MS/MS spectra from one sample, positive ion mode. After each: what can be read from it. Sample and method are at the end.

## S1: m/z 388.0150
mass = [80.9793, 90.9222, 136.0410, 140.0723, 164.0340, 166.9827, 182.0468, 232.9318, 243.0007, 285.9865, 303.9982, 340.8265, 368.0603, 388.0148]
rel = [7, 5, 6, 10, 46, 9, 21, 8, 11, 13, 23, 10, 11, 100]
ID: Candidate ion formulas, none certain: C15H12FKN3O4S+ (81% of fragment height). If right, neutral C15H12FN3O4S, [M+K]+. Under C15H12FKN3O4S+: peaks explained: 164.0340 C8H6NO3+, 136.0410 C4H7FNO3+, 80.9793 C4HS+. It comes off at 0.9 min.

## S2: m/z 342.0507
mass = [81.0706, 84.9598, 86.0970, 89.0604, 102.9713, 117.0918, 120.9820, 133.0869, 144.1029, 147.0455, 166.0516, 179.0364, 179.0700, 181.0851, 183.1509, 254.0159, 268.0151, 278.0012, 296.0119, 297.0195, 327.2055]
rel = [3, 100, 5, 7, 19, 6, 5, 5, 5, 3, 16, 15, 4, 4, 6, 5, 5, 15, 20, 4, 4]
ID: Fragments with one fitting formula: 133.0869 C6H13O3+, 117.0918 C6H13O2+, 89.0604 C4H9O2+. It comes off at 1.6 min.

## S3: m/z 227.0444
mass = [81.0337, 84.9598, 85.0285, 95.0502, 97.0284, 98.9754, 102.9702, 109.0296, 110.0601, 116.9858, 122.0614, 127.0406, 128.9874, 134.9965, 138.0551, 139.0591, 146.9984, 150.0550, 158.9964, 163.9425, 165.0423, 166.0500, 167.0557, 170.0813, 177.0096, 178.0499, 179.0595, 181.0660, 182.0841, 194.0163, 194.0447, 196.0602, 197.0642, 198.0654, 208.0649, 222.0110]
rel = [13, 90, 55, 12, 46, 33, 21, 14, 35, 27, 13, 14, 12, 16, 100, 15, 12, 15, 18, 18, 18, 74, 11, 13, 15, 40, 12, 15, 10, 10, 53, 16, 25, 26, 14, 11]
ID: Fragments with one fitting formula: 95.0502 C6H7O+, 85.0285 C4H5O2+. It comes off at 2.0 min.

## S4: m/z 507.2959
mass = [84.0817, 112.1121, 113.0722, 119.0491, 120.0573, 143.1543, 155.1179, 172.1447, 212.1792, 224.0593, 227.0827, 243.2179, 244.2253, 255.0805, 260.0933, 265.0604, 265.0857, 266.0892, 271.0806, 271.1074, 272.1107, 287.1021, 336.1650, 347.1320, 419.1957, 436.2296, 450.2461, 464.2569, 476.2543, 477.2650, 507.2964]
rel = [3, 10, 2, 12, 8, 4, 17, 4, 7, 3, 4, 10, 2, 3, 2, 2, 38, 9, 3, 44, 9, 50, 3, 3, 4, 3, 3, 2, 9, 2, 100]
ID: Precursor loses CH5N to 476.2543. Fragments with one fitting formula: 143.1543 C8H19N2+, 112.1121 C7H14N+, 84.0817 C5H10N+. It comes off at 2.2 min.

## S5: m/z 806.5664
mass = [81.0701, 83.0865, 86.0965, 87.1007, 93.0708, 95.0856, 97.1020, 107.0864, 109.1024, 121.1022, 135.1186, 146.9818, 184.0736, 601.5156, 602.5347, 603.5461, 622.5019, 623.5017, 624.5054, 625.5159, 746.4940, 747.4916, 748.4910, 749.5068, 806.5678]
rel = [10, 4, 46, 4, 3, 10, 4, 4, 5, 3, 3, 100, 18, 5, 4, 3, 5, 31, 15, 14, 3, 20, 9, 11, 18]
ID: Likely formula C44H82NO8P ([M+Na]+, ion C44H82NNaO8P+). Class: Glycerophospholipids. Estimated probability 0.82. It comes off at 5.2 min.
Peaks: 806.5678 = precursor; 749.5068 = C41H75NaO8P+ (loss of C3H7N); 748.4910 = C40H72NNaO8P+ (loss of C4H10); 747.4916 = C41H73NaO8P+ (loss of C3H9N); 146.9818 = C2H5NaO4P+; 97.1020 = C7H13+; 95.0856 = C7H11+; 86.0965 = C5H12N+; 81.0701 = C6H9+

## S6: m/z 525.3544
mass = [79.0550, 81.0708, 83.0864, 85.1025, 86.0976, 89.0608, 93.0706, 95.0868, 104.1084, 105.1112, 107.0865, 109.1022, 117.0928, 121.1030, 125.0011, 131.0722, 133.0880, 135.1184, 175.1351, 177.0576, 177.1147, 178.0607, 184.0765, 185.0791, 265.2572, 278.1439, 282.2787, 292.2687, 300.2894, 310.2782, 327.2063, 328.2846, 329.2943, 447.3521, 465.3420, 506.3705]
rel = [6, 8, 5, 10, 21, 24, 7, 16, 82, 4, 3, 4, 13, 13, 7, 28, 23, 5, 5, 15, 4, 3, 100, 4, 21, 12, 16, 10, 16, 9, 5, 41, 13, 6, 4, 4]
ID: Fragments with one fitting formula: 93.0706 C7H9+, 89.0608 C4H9O2+, 81.0708 C6H9+, 79.0550 C6H7+. Commonly read as 89.0608 (polyethylene glycol unit), though other structures fit. It comes off at 5.4 min.

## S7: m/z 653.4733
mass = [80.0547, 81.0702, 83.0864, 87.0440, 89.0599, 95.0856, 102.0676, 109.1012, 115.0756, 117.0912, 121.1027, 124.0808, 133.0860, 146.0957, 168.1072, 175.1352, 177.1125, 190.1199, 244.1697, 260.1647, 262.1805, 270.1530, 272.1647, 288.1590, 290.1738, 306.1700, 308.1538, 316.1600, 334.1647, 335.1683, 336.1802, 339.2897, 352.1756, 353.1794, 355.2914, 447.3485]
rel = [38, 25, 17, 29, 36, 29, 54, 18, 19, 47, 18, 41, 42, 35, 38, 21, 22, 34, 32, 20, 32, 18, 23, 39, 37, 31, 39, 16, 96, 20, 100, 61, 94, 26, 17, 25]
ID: Fragments with one fitting formula: 109.1012 C8H13+, 95.0856 C7H11+, 89.0599 C4H9O2+, 87.0440 C4H7O2+, 83.0864 C6H11+, 81.0702 C6H9+. Commonly read as 89.0599 (polyethylene glycol unit), though other structures fit. Candidate ion formulas, none certain: C36H65N2O8+ (86% of fragment height). It comes off at 5.8 min.

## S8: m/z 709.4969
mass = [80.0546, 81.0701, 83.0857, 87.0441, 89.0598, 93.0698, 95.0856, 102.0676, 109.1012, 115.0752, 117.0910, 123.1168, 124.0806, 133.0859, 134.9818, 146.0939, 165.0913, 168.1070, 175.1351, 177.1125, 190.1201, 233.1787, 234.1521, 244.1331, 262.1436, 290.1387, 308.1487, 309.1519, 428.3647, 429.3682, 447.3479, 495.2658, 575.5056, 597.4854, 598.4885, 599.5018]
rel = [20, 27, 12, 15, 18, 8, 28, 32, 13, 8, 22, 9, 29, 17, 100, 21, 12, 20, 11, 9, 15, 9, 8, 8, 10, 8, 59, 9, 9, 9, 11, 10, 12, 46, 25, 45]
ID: Fragments with one fitting formula: 123.1168 C9H15+, 109.1012 C8H13+, 95.0856 C7H11+, 93.0698 C7H9+, 89.0598 C4H9O2+, 87.0441 C4H7O2+, 83.0857 C6H11+, 81.0701 C6H9+. Commonly read as 89.0598 (polyethylene glycol unit), though other structures fit. It comes off at 6.2 min.

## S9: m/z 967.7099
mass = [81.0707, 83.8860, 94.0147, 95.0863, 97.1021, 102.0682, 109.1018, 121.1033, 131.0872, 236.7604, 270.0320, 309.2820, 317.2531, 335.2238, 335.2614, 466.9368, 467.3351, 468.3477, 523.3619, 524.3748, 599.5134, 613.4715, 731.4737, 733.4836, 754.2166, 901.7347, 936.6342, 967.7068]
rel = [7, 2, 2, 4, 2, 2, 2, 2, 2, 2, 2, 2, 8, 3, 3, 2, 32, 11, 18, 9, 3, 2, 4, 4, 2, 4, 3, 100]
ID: Fragments with one fitting formula: 109.1018 C8H13+, 97.1021 C7H13+, 95.0863 C7H11+, 81.0707 C6H9+. It comes off at 6.7 min.

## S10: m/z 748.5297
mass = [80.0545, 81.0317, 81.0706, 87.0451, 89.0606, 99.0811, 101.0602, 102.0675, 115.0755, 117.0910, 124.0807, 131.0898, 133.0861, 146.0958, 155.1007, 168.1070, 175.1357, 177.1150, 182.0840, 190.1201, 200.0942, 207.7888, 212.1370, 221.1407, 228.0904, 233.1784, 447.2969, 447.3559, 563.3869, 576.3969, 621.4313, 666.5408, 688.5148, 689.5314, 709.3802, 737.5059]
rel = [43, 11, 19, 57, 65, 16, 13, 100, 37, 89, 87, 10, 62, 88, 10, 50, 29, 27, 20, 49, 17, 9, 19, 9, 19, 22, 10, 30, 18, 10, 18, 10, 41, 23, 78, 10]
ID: Fragments with one fitting formula: 146.0958 C10H12N+, 101.0602 C5H9O2+, 99.0811 C6H11O+, 89.0606 C4H9O2+, 87.0451 C4H7O2+, 81.0706 C6H9+. Commonly read as 89.0606 (polyethylene glycol unit), though other structures fit. It comes off at 6.9 min.

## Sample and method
Species: Zea mays
Mass spectrometer: Q-Exactive
Preparation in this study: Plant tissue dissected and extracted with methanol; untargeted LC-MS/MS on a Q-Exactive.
Material: corn plant tissue
Extract: methanol
Treatment: untreated control
Project: Corn-Bacillus Interaction V
